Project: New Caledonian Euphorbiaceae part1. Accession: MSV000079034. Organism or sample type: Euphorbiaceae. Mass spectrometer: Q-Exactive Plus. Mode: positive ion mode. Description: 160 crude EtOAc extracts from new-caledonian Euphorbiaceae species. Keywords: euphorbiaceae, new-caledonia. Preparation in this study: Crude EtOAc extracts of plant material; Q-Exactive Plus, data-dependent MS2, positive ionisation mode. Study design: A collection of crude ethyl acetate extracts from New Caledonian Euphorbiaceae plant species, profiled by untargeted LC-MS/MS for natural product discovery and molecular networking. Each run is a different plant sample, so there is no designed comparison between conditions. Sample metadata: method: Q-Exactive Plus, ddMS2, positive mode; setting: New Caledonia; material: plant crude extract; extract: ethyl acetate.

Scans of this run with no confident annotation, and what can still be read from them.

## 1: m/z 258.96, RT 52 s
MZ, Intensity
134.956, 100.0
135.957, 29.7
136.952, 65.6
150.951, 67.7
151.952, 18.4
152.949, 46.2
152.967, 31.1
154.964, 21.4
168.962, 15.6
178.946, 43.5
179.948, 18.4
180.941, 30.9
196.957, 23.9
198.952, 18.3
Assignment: Likely inorganic or metal-containing ion. Confidence 0.80.

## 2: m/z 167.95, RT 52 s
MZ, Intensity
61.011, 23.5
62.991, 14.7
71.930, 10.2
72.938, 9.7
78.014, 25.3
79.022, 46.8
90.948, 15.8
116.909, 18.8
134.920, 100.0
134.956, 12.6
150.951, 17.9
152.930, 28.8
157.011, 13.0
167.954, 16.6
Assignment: Likely inorganic or metal-containing ion. Confidence 0.80.

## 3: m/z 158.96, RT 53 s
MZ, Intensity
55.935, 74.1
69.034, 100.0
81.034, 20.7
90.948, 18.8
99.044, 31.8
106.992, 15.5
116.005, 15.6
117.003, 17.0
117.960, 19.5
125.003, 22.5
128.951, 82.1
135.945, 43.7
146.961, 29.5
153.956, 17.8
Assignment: Likely inorganic or metal-containing ion. Confidence 0.80.

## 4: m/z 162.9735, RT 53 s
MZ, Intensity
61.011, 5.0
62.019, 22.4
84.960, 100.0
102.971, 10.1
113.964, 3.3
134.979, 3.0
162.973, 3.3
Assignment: Likely inorganic or metal-containing ion. Confidence 0.80.

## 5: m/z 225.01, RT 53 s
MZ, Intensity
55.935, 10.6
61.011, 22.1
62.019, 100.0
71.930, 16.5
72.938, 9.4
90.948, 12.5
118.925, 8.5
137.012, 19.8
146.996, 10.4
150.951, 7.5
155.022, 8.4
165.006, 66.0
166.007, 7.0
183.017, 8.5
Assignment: No formula scored well. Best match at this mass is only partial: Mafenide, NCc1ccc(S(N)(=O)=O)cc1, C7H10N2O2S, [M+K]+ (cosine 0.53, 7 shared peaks).

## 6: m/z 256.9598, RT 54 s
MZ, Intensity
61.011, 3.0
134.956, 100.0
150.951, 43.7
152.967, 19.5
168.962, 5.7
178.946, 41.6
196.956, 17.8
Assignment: Likely inorganic or metal-containing ion. Confidence 0.80.

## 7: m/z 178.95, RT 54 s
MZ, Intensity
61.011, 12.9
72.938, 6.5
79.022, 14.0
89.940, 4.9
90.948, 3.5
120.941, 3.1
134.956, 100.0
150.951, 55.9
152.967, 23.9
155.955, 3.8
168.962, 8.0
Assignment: Likely inorganic or metal-containing ion. Confidence 0.80.

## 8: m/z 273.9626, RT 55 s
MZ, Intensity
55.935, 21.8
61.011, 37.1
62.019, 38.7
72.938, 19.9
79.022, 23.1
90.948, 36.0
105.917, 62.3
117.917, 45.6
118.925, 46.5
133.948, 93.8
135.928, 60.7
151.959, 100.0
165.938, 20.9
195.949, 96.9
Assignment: Likely inorganic or metal-containing ion. Confidence 0.80.
